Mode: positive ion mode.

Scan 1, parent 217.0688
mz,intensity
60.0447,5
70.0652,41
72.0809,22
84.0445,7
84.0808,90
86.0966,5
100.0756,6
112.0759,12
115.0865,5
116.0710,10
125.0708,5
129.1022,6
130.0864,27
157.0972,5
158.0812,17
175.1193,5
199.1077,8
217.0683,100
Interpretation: Fragments with one fitting formula: 125.0708 C6H9N2O+, 112.0759 C6H10NO+, 84.0445 C4H6NO+, 70.0652 C4H8N+, 60.0447 C2H6NO+. Commonly read as 70.0652 (proline immonium), though other structures fit. No formula scored well. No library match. Retention time: 1.1 min.

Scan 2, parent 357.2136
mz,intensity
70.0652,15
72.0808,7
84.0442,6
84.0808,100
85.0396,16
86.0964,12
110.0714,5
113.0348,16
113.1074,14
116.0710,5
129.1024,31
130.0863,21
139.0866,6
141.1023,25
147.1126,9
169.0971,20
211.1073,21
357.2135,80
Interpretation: C16H29N4O5+; most likely C16H28N4O5 as [M+H]+. No structure assigned. Retention time: 2.6 min.
Fragment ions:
357.2135 = precursor
211.1073 = C10H15N2O3+ (C6H14N2O2 lost)
169.0971 = C8H13N2O2+ (C8H16N2O3 lost)
147.1126 = C6H15N2O2+
141.1023 = C7H13N2O+
139.0866 = C7H11N2O+
130.0863 = C6H12NO2+
129.1024 = C6H13N2O+
116.0710 = C5H10NO2+
113.1074 = C6H13N2+
113.0348 = C4H5N2O2+
110.0714 = C5H8N3+
86.0964 = C5H12N+
85.0396 = C3H5N2O+
84.0808 = C5H10N+
84.0442 = C4H6NO+
72.0808 = C4H10N+
70.0652 = C4H8N+
Possible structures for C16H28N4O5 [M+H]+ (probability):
PyroGlu-Val-Lys, CC(C)C(NC(=O)C1CCC(=O)N1)C(=O)NC(CCCCN)C(=O)O: 26%
not listed: 74%

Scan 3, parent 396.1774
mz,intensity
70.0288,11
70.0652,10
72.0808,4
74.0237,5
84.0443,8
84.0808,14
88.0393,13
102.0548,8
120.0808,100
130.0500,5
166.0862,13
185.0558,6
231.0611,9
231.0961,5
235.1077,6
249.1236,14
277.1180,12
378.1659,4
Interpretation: Tentatively Phe-Glu-Thr, CC(O)C(NC(=O)C(CCC(=O)O)NC(=O)C(N)Cc1ccccc1)C(=O)O or a related isomer (C18H25N3O7, [M+H]+). Retention time: 3.2 min.
Fragment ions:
378.1659 = C18H24N3O6+ (H2O lost)
277.1180 = C14H17N2O4+ (C4H9NO3 lost)
249.1236 = C13H17N2O3+ (C5H9NO4 lost)
235.1077 = C12H15N2O3+ (C6H11NO4 lost)
231.0611 = C8H11N2O6+ (C10H15NO lost)
185.0558 = C7H9N2O4+
166.0862 = C9H12NO2+
130.0500 = C5H8NO3+
120.0808 = C8H10N+
102.0548 = C4H8NO2+
88.0393 = C3H6NO2+
84.0808 = C5H10N+
84.0443 = C4H6NO+
74.0237 = C2H4NO2+
72.0808 = C4H10N+
70.0652 = C4H8N+
70.0288 = C3H4NO+
Possible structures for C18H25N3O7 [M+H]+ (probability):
Phe-Glu-Thr, CC(O)C(NC(=O)C(CCC(=O)O)NC(=O)C(N)Cc1ccccc1)C(=O)O: 40%
Glu-Phe-Thr, CC(O)C(NC(=O)C(Cc1ccccc1)NC(=O)C(N)CCC(=O)O)C(=O)O: 20%
not listed: 40%

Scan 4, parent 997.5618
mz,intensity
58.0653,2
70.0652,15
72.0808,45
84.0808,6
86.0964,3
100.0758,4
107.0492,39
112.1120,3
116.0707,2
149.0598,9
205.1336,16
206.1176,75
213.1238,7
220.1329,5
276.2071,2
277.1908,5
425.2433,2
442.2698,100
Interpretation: Fragments with one fitting formula: 107.0492 C7H7O+, 84.0808 C5H10N+, 72.0808 C4H10N+, 70.0652 C4H8N+. Commonly read as 70.0652 (proline immonium), though other structures fit. No formula scored well. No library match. Retention time: 3.8 min.

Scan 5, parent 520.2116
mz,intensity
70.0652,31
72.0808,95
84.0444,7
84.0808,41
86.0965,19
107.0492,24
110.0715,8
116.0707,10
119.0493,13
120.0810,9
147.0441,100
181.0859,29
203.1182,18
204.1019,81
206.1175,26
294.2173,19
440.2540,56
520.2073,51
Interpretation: Precursor loses SO3 to 440.2540. Tentative formulas, best first: C25H34N3O7S+, score 0.77. Under C25H34N3O7S+: main product ions: 440.2540 C25H34N3O4+, 294.2173 C16H28N3O2+, 206.1175 C12H16NO2+, 204.1019 C12H14NO2+, 203.1182 C12H15N2O+, 181.0859 C10H13O3+, 147.0441 C9H7O2+, 120.0810 C8H10N+, 119.0493 C8H7O+, 116.0707 C5H10NO2+, 110.0715 C5H8N3+, 107.0492 C7H7O+, 86.0965 C5H12N+, 84.0808 C5H10N+, 84.0444 C4H6NO+, 72.0808 C4H10N+, 70.0652 C4H8N+. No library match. Retention time: 3.8 min.

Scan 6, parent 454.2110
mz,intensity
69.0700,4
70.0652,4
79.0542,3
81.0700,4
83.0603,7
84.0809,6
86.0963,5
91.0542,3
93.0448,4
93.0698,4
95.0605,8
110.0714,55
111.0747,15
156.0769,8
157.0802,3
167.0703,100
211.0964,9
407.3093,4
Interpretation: Fragments with one fitting formula: 156.0769 C6H10N3O2+, 110.0714 C5H8N3+, 95.0605 C5H7N2+, 86.0963 C5H12N+, 84.0809 C5H10N+, 83.0603 C4H7N2+. Commonly read as 110.0714 (histidine immonium), though other structures fit. No formula scored well. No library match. Retention time: 4.9 min.

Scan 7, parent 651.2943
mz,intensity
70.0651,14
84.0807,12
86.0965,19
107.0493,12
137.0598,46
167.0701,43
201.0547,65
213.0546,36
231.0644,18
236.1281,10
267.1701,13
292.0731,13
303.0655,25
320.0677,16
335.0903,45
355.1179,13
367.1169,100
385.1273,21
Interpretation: Ion formula probably C35H43N2O10+. Retention time: 5.0 min.
Fragment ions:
385.1273 = C21H21O7+
367.1169 = C21H19O6+
355.1179 = C20H19O6+
335.0903 = C20H15O5+
320.0677 = C19H12O5+•
303.0655 = C19H11O4+
292.0731 = C18H12O4+•
267.1701 = C14H23N2O3+
236.1281 = C13H18NO3+
231.0644 = C13H11O4+
213.0546 = C13H9O3+
201.0547 = C12H9O3+
167.0701 = C9H11O3+
137.0598 = C8H9O2+
107.0493 = C7H7O+
86.0965 = C5H12N+
84.0807 = C5H10N+
70.0651 = C4H8N+

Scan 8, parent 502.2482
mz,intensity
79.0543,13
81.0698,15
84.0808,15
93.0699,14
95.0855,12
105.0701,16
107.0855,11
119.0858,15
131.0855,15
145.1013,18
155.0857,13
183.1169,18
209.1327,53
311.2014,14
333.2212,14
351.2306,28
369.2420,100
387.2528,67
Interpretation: C24H40NO8S+; most likely C24H36O8S as [M+NH4]+. No structure assigned. Class: Steroids and steroid derivatives. Retention time: 5.2 min.
Fragment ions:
311.2014 = C21H27O2+ (C3H13NO6S lost)
209.1327 = C16H17+
183.1169 = C14H15+
155.0857 = C12H11+
145.1013 = C11H13+
131.0855 = C10H11+
119.0858 = C9H11+
107.0855 = C8H11+
105.0701 = C8H9+
95.0855 = C7H11+
93.0699 = C7H9+
81.0698 = C6H9+
79.0543 = C6H7+

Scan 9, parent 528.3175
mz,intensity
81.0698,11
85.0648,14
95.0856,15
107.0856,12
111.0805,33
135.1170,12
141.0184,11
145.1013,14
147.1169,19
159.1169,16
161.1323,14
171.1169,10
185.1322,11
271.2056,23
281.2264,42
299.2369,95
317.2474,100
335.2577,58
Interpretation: C27H46NO9+; most likely C27H42O9 as [M+NH4]+. No structure assigned. Class: Steroids and steroid derivatives. Retention time: 5.4 min.
Fragment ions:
335.2577 = C21H35O3+ (C6H11NO6 lost)
317.2474 = C21H33O2+
299.2369 = C21H31O+
281.2264 = C21H29+
271.2056 = C19H27O+
185.1322 = C14H17+
171.1169 = C13H15+
161.1323 = C12H17+
159.1169 = C12H15+
147.1169 = C11H15+
145.1013 = C11H13+
141.0184 = C6H5O4+
135.1170 = C10H15+
111.0805 = C7H11O+
107.0856 = C8H11+
95.0856 = C7H11+
85.0648 = C5H9O+
81.0698 = C6H9+

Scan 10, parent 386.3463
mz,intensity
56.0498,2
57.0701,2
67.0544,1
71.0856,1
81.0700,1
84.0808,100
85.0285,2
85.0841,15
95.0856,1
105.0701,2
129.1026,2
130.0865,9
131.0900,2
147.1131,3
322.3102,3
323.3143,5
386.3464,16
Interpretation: Likely Ornithine-C17:0, CCCCCCCCCCCCCCCCC(=O)NC(CCCN)C(=O)O or a close isomer (C22H44N2O3, [M+H]+). What was isolated is the M+1 isotope of that ion. Retention time: 7.0 min.

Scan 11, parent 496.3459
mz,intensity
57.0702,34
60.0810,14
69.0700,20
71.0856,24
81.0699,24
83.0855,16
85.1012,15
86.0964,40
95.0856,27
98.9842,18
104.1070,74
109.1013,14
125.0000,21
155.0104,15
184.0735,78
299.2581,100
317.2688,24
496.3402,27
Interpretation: Tentative formulas, best first: C28H50NO4S+, score 0.57. Top candidate: [M+H]+ of C28H49NO4S. Under C28H50NO4S+: main product ions: 317.2688 C18H37O4+, 299.2581 C18H35O3+, 109.1013 C8H13+, 104.1070 C5H14NO+, 95.0856 C7H11+, 86.0964 C5H12N+, 85.1012 C6H13+, 83.0855 C6H11+, 81.0699 C6H9+, 71.0856 C5H11+, 69.0700 C5H9+, 60.0810 C3H10N+, 57.0702 C4H9+. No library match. Retention time: 7.5 min.

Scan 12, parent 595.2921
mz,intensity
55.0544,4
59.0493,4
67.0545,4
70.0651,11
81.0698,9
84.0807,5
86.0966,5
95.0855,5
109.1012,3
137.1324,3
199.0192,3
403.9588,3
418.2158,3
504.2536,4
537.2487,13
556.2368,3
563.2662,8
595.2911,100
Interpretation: Ion formula probably C35H39N4O5+. Retention time: 7.9 min.
Fragment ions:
595.2911 = precursor
563.2662 = C34H35N4O4+ (CH4O lost)
537.2487 = C32H33N4O4+ (C3H6O lost)
504.2536 = C34H34NO3+ (CH5N3O2 lost)
418.2158 = C30H28NO+ (C5H11N3O4 lost)
137.1324 = C10H17+
109.1012 = C8H13+
95.0855 = C7H11+
86.0966 = C5H12N+
84.0807 = C5H10N+
81.0698 = C6H9+
70.0651 = C4H8N+
67.0545 = C5H7+
59.0493 = C3H7O+
55.0544 = C4H7+

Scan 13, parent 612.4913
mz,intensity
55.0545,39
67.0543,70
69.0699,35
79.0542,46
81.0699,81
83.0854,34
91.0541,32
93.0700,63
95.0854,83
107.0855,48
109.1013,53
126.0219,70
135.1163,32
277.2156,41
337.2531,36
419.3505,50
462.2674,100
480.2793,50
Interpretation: Fragments with one fitting formula: 135.1163 C10H15+, 109.1013 C8H13+, 107.0855 C8H11+, 95.0854 C7H11+, 93.0700 C7H9+, 91.0541 C7H7+, 83.0854 C6H11+, 81.0699 C6H9+, 79.0542 C6H7+, 69.0699 C5H9+, 67.0543 C5H7+, 55.0545 C4H7+. Commonly read as 91.0541 (benzyl or tropylium), though other structures fit. No formula scored well. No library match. Retention time: 8.2 min.

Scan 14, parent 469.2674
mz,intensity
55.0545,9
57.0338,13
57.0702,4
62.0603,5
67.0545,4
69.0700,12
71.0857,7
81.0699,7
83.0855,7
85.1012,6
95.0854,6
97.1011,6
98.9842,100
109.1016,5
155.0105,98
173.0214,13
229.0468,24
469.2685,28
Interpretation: C22H42KN2O6+; most likely C22H42N2O6 as [M+K]+. No structure assigned. Class: Carboxylic acids and derivatives. Another ion of the same compound would help confirm this. Retention time: 8.4 min.
Fragment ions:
469.2685 = precursor
229.0468 = C8H14KO5+
173.0214 = C5H10KO4+
155.0105 = C5H8KO3+
109.1016 = C8H13+
98.9842 = C2H4KO2+
97.1011 = C7H13+
95.0854 = C7H11+
85.1012 = C6H13+
83.0855 = C6H11+
81.0699 = C6H9+
71.0857 = C5H11+
69.0700 = C5H9+
62.0603 = C2H8NO+
57.0702 = C4H9+
57.0338 = C3H5O+
55.0545 = C4H7+

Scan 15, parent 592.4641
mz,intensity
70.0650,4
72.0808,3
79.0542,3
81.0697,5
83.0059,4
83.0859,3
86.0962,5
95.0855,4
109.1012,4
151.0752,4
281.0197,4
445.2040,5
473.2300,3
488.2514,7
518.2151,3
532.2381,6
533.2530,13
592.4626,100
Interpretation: Fragments with one fitting formula: 109.1012 C8H13+, 95.0855 C7H11+, 86.0962 C5H12N+, 83.0859 C6H11+, 81.0697 C6H9+, 79.0542 C6H7+, 72.0808 C4H10N+, 70.0650 C4H8N+. Commonly read as 86.0962 (leucine or isoleucine immonium), 70.0650 (proline immonium), though other structures fit. No formula scored well. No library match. Retention time: 8.5 min.

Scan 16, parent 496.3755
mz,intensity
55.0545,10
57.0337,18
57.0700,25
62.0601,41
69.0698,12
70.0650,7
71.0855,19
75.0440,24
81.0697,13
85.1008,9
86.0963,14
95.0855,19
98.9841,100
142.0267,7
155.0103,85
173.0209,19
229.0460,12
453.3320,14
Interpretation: Probably LPE O-20:0, C25H54NO6P, as [M+H]+. A better scan would help confirm this. Retention time: 8.8 min.
Fragment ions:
173.0209 = C3H10O6P+
155.0103 = C3H8O5P+
142.0267 = C2H9NO4P+
98.9841 = H4O4P+
95.0855 = C7H11+
86.0963 = C5H12N+
85.1008 = C6H13+
81.0697 = C6H9+
75.0440 = C3H7O2+
71.0855 = C5H11+
70.0650 = C4H8N+
69.0698 = C5H9+
62.0601 = C2H8NO+
57.0700 = C4H9+
57.0337 = C3H5O+
55.0545 = C4H7+

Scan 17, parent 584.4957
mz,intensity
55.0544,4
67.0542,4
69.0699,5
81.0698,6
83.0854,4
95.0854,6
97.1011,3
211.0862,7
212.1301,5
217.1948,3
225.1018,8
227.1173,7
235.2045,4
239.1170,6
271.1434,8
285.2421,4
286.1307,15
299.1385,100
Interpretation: Fragments with one fitting formula: 95.0854 C7H11+, 81.0698 C6H9+, 69.0699 C5H9+. No formula scored well. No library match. Retention time: 9.0 min.

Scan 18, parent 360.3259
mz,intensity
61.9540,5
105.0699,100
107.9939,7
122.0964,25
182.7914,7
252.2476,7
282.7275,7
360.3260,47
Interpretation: C24H42NO+; most likely C24H41NO as [M+H]+. No structure assigned. Retention time: 9.1 min.
Fragment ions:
360.3260 = precursor
122.0964 = C8H12N+
105.0699 = C8H9+
Possible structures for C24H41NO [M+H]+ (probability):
C16 0 N-Acyl 2-phenylethylamine, CCCCCCCCCCCCCCCC(=O)NCCc1ccccc1: 30%
N-[(4-methylphenyl)methyl]hexadecanamide, CCCCCCCCCCCCCCCC(=O)NCc1ccc(C)cc1: 6%
not listed: 64%

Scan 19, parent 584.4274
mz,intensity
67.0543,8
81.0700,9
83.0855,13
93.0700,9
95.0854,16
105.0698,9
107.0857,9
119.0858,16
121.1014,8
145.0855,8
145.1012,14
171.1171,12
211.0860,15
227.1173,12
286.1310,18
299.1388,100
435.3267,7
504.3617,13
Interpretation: Fragments with one fitting formula: 171.1171 C13H15+, 145.1012 C11H13+, 121.1014 C9H13+, 119.0858 C9H11+, 107.0857 C8H11+, 105.0698 C8H9+, 95.0854 C7H11+, 93.0700 C7H9+, 83.0855 C6H11+, 81.0700 C6H9+, 67.0543 C5H7+. Tentative formulas, best first: C31H58N3O7+, score 0.19. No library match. Retention time: 9.2 min.

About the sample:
Sample origin: Mus musculus
Mass spectrometer: Q Exactive
Sample: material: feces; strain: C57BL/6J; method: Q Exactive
Data set: Hyperglycemic Gut Antibiotic Resilience
